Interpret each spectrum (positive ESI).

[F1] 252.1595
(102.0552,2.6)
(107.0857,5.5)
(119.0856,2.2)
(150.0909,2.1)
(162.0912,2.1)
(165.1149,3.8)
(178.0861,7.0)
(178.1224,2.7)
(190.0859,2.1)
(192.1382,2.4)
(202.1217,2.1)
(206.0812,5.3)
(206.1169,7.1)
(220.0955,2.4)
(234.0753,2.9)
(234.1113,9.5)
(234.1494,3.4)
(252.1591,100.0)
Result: Best ion formula, uncertain: C14H22NO3+. A better scan would help confirm this. Estimated probability 0.84. It comes off at 1.7 min.
Assigned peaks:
  102.0552 C4H8NO2+
  107.0857 C8H11+
  119.0856 C9H11+
  162.0912 C10H12NO+ (loss of C4H10O2)
  165.1149 C10H15NO+•
  178.0861 C10H12NO2+ (loss of C4H10O)
  178.1224 C11H16NO+ (loss of C3H6O2)
  192.1382 C12H18NO+ (loss of C2H4O2)
  234.1494 C14H20NO2+ (loss of H2O)
  252.1591 C14H22NO3+ precursor

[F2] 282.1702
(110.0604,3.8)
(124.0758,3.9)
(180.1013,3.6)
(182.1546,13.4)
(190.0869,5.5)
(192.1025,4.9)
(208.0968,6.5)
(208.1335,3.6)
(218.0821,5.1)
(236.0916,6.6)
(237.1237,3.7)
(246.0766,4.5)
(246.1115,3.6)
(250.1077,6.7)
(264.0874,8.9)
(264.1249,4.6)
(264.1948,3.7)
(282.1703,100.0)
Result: Best ion formula, uncertain: C15H24NO4+. Estimated probability 0.76. It comes off at 1.7 min.
Assigned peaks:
  110.0604 C6H8NO+
  124.0758 C7H10NO+
  182.1546 C11H20NO+
  192.1025 C11H14NO2+ (loss of C4H10O2)
  208.0968 C11H14NO3+ (loss of C4H10O)
  208.1335 C12H18NO2+ (loss of C3H6O2)
  282.1703 C15H24NO4+ precursor

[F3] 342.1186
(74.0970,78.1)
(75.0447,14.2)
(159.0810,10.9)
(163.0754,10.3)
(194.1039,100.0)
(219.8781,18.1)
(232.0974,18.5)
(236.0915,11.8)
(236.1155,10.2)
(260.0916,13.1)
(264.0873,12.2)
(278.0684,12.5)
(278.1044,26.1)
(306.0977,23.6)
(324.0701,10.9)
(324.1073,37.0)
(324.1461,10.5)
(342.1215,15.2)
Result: Ion C15H20NO8+, likely [M+H]+ of C15H19NO8; structure open. Estimated probability 0.84. It comes off at 1.6 min.
Assigned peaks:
  74.0970 C4H12N+
  75.0447 C3H7O2+
  159.0810 C11H11O+
  163.0754 C10H11O2+
  194.1039 C7H16NO5+
  232.0974 C13H14NO3+
  264.0873 C13H14NO5+ (loss of C2H6O3)
  306.0977 C15H16NO6+ (loss of 2 H2O)
  342.1215 C15H20NO8+ precursor

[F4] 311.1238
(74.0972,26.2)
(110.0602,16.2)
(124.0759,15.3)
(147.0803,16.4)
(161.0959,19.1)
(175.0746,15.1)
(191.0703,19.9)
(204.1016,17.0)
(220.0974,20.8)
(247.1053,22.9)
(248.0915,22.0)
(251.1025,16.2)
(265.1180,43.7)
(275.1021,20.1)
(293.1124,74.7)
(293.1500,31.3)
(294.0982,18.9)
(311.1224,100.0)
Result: Mass differences fit NH3 to 294.0982, CH2O2 to 265.1180, C2H4O2 to 251.1025. Small ions: 124.0759 C7H10NO+, 110.0602 C6H8NO+. It comes off at 1.6 min.

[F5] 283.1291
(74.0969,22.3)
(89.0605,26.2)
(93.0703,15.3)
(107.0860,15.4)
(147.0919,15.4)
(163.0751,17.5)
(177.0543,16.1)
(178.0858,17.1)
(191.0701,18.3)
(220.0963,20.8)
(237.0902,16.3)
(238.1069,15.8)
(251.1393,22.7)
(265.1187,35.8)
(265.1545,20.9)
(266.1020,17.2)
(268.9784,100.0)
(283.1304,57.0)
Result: Best ion formula, uncertain: C13H19N2O5+. Estimated probability 0.55. It comes off at 1.8 min.
Assigned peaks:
  74.0969 C4H12N+
  89.0605 C4H9O2+
  93.0703 C7H9+
  107.0860 C8H11+
  147.0919 C9H11N2+
  163.0751 C10H11O2+
  177.0543 C10H9O3+
  191.0701 C11H11O3+ (loss of C2H8N2O2)
  265.1187 C13H17N2O4+ (loss of H2O)
  283.1304 C13H19N2O5+ precursor

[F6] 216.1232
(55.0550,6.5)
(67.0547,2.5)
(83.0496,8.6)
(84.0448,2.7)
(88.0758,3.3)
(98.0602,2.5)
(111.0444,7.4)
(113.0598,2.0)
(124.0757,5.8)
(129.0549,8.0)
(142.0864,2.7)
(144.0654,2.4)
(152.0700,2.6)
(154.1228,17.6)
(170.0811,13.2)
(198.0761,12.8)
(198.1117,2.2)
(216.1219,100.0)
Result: Mass differences fit C2H6O to 170.0811. Small ions: 154.1228 C9H16NO+, 142.0864 C7H12NO2+, 129.0549 C6H9O3+, 124.0757 C7H10NO+, 113.0598 C6H9O2+, 111.0444 C6H7O2+, 98.0602 C5H8NO+, 88.0758 C4H10NO+, 84.0448 C4H6NO+, 83.0496 C5H7O+, 67.0547 C5H7+. It comes off at 1.7 min.

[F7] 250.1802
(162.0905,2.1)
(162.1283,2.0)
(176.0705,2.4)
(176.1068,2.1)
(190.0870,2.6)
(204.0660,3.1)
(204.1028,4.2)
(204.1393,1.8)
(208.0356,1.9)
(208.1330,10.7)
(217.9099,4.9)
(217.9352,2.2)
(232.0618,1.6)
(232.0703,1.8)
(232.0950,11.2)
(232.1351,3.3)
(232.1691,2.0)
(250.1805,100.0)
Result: Ion C15H24NO2+, likely [M+H]+ of C15H23NO2; structure open. It comes off at 2.0 min.

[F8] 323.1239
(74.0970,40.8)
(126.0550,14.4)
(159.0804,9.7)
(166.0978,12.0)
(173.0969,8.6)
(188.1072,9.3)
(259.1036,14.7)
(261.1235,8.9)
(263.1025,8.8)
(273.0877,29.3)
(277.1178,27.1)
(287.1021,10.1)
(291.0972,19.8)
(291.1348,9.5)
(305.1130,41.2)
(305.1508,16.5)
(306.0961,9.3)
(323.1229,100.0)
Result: Mass differences fit C2H4O2 to 263.1025. Small ions: 166.0978 C8H12N3O+, 126.0550 C6H8NO2+, 74.0970 C4H12N+. It comes off at 1.7 min.

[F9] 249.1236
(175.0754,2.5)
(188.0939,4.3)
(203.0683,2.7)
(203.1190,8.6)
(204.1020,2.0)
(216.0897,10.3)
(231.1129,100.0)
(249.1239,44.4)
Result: Ion C13H17N2O3+, likely [M+H]+ of C13H16N2O3; structure open. Estimated probability 0.72. It comes off at 1.8 min.
Assigned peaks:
  203.1190 C12H15N2O+ (loss of CH2O2)
  216.0897 C12H12N2O2+•
  231.1129 C13H15N2O2+ (loss of H2O)
  249.1239 C13H17N2O3+ precursor

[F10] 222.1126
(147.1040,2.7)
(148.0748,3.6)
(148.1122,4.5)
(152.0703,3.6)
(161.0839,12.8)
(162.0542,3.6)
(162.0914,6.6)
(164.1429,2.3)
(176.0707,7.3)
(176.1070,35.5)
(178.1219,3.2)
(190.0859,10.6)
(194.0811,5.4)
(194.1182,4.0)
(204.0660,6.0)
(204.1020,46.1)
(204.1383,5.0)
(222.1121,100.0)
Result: Ion C12H16NO3+, likely [M+H]+ of C12H15NO3; structure open. Estimated probability 0.89. It comes off at 1.9 min.
Assigned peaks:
  148.1122 C10H14N+ (loss of C2H2O3)
  152.0703 C8H10NO2+ (loss of C4H6O)
  161.0839 C10H11NO+•
  162.0914 C10H12NO+ (loss of C2H4O2)
  176.0707 C10H10NO2+ (loss of C2H6O)
  176.1070 C11H14NO+ (loss of CH2O2)
  194.0811 C10H12NO3+ (loss of C2H4)
  194.1182 C11H16NO2+ (loss of CO)
  204.1020 C12H14NO2+ (loss of H2O)
  222.1121 C12H16NO3+ precursor

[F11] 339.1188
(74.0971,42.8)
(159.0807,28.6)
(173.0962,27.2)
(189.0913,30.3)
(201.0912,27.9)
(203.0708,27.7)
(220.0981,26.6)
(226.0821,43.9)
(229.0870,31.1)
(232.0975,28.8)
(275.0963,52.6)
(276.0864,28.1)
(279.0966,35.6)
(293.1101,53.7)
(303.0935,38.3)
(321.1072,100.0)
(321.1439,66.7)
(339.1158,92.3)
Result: Best ion formula, uncertain: C15H19N2O7+. A better scan would help confirm this. Estimated probability 0.85. It comes off at 1.9 min.
Candidates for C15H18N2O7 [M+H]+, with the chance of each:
  COc1cc(N2C(=O)NC(CCC(=O)O)C2=O)cc(OC)c1OC 10%
  other 90%
Assigned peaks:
  74.0971 C4H12N+
  159.0807 C11H11O+
  173.0962 C12H13O+
  189.0913 C12H13O2+
  201.0912 C13H13O2+
  203.0708 C12H11O3+
  220.0981 C12H14NO3+
  229.0870 C14H13O3+
  232.0975 C13H14NO3+

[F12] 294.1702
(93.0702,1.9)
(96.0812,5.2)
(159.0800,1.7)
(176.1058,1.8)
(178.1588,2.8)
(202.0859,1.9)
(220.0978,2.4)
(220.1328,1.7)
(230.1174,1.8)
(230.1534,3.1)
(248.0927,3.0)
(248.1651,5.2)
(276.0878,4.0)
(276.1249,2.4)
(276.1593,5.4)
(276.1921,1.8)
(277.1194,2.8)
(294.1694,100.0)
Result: The ion is C16H24NO4+. It comes off at 1.7 min.

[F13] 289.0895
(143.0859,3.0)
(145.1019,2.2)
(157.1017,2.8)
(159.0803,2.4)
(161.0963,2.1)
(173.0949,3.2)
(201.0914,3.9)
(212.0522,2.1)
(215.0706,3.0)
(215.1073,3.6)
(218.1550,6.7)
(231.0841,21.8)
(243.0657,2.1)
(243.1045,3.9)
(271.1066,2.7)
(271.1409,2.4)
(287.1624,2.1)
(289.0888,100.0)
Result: Small ions: 161.0963 C11H13O+, 157.1017 C12H13+, 145.1019 C11H13+, 143.0859 C11H11+. It comes off at 1.9 min.

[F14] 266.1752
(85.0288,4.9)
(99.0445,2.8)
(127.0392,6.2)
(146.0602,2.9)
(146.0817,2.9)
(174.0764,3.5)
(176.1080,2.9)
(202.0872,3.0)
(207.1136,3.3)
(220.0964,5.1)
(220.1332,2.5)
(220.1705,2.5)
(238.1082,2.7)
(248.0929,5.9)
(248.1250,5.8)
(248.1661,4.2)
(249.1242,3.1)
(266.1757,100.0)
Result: The ion is C15H24NO3+. A better scan would help confirm this. It comes off at 1.6 min.

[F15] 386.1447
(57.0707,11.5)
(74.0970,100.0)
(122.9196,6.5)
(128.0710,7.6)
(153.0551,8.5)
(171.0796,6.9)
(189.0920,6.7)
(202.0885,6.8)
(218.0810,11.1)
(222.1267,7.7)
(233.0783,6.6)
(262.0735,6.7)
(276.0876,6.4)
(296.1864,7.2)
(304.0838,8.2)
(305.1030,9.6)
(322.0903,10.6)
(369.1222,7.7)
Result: Best ion formula, uncertain: C17H24NO9+. Estimated probability 0.60. It comes off at 1.9 min.
Assigned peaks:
  57.0707 C4H9+
  74.0970 C4H12N+
  128.0710 C6H10NO2+
  153.0551 C8H9O3+
  189.0920 C12H13O2+
  218.0810 C12H12NO3+
  276.0876 C14H14NO5+
  305.1030 C16H17O6+ (loss of CH7NO3)

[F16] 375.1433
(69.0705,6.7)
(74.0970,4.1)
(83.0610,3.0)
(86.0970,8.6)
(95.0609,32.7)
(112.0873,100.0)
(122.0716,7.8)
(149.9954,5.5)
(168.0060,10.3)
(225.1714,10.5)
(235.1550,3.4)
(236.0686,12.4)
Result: Small ions: 122.0716 C6H8N3+, 112.0873 C5H10N3+, 95.0609 C5H7N2+, 86.0970 C5H12N+, 69.0705 C5H9+. It comes off at 1.7 min.

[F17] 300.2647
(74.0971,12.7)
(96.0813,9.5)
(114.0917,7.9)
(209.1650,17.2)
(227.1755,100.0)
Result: Best ion formula, uncertain: C16H34N3O2+. Estimated probability 0.67. It comes off at 1.9 min.
Assigned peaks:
  74.0971 C4H12N+
  96.0813 C6H10N+
  114.0917 C6H12NO+
  227.1755 C12H23N2O2+ (loss of C4H11N)

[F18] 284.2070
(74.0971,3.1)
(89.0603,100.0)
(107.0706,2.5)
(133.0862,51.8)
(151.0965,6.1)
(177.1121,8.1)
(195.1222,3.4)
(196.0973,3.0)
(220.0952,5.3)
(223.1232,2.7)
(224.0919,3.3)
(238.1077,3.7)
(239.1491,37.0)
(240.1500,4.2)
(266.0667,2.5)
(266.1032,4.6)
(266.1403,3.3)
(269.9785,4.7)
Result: Ion C12H30NO6+, likely [M+NH4]+ of C12H26O6; structure open. Class: Organooxygen compounds. Estimated probability 0.90. It comes off at 1.7 min.
Candidates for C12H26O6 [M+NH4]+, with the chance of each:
  3,6,9,12,15-Pentaoxaheptadecan-1-ol, CCOCCOCCOCCOCCOCCO 41%
  other 59%
Assigned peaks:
  89.0603 C4H9O2+
  133.0862 C6H13O3+
  151.0965 C6H15O4+
  239.1491 C10H23O6+ (loss of C2H7N)

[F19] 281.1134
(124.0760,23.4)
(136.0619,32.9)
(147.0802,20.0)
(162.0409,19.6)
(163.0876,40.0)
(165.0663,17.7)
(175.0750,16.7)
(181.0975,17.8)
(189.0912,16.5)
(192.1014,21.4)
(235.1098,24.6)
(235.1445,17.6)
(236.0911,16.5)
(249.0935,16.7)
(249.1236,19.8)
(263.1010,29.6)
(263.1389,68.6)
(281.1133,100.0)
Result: Best ion formula, uncertain: C13H17N2O5+. Estimated probability 0.60. It comes off at 1.9 min.
Assigned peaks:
  124.0760 C7H10NO+
  147.0802 C10H11O+
  162.0409 C5H8NO5+
  163.0876 C9H11N2O+
  165.0663 C8H9N2O2+
  181.0975 C9H13N2O2+
  189.0912 C12H13O2+ (loss of CH4N2O3)
  281.1133 C13H17N2O5+ precursor

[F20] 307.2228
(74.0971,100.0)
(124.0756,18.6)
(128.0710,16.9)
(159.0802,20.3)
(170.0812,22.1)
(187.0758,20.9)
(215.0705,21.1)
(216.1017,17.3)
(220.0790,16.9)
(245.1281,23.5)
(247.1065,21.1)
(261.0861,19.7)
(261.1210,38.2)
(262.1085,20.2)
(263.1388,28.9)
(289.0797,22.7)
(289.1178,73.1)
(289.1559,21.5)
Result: Small ions: 74.0971 C4H12N+. It comes off at 1.7 min.

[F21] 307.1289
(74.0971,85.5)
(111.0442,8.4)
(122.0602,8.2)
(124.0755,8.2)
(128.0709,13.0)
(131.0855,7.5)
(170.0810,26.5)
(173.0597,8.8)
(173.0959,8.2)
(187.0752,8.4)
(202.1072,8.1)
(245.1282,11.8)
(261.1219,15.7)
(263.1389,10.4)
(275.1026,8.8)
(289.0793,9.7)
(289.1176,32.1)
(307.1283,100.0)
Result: Best ion formula, uncertain: C15H19N2O5+. Estimated probability 0.80. It comes off at 1.7 min.
Assigned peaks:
  74.0971 C4H12N+
  111.0442 C6H7O2+
  122.0602 C7H8NO+
  124.0755 C7H10NO+
  128.0709 C6H10NO2+
  131.0855 C10H11+
  170.0810 C8H12NO3+
  173.0597 C11H9O2+
  173.0959 C12H13O+
  187.0752 C12H11O2+
  202.1072 C9H16NO4+
  307.1283 C15H19N2O5+ precursor

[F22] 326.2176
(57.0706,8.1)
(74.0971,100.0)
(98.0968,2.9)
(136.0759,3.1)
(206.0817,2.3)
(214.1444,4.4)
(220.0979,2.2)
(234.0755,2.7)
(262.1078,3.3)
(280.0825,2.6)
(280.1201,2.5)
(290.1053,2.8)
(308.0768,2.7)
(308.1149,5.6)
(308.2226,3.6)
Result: Candidate ion formulas, none certain: C14H32NO7+ 0.44. Small ions: 74.0971 C4H12N+. It comes off at 1.8 min.

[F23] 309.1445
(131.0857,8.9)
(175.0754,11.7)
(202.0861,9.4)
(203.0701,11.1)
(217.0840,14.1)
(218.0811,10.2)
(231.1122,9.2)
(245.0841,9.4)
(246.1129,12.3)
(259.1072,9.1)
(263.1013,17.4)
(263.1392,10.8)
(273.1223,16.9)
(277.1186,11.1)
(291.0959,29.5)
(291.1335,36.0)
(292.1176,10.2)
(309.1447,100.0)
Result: Ion C15H21N2O5+, likely [M+H]+ of C15H20N2O5; structure open. A better scan would help confirm this. Estimated probability 0.74. It comes off at 1.9 min.
Assigned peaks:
  131.0857 C10H11+
  175.0754 C11H11O2+
  202.0861 C12H12NO2+
  203.0701 C12H11O3+
  218.0811 C12H12NO3+ (loss of C3H9NO2)
  246.1129 C14H16NO3+ (loss of CH5NO2)
  263.1392 C14H19N2O3+ (loss of CH2O2)
  277.1186 C14H17N2O4+ (loss of CH4O)
  309.1447 C15H21N2O5+ precursor

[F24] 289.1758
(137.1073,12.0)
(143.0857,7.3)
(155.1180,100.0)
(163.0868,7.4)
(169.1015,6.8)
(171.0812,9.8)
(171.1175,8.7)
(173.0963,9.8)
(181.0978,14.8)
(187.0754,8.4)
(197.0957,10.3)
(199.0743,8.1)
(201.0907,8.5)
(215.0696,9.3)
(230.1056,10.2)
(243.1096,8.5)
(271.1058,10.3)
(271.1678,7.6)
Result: Small ions: 171.1175 C13H15+. It comes off at 1.7 min.

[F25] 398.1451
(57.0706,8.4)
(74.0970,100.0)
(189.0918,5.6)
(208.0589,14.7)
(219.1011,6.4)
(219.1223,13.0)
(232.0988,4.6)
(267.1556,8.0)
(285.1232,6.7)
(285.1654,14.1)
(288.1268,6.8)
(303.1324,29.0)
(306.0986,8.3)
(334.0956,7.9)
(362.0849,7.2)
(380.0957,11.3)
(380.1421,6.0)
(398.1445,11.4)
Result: Best ion formula, uncertain: C18H24NO9+. Another ion of the same compound would help confirm this. Estimated probability 0.59. It comes off at 1.9 min.
Assigned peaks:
  57.0706 C4H9+
  74.0970 C4H12N+
  189.0918 C12H13O2+
  303.1324 C13H21NO7+•
  306.0986 C15H16NO6+ (loss of C3H8O3)
  398.1445 C18H24NO9+ precursor

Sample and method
Source given for the study: environmental samples
MS platform: Q Exactive HF
Preparation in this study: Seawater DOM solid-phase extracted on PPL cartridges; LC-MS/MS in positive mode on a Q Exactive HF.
Setting: incubation experiment E1
Material: seawater dissolved organic matter
Extract: PPL solid-phase extraction
Method: LC-MS/MS positive mode, Q Exactive HF
Title: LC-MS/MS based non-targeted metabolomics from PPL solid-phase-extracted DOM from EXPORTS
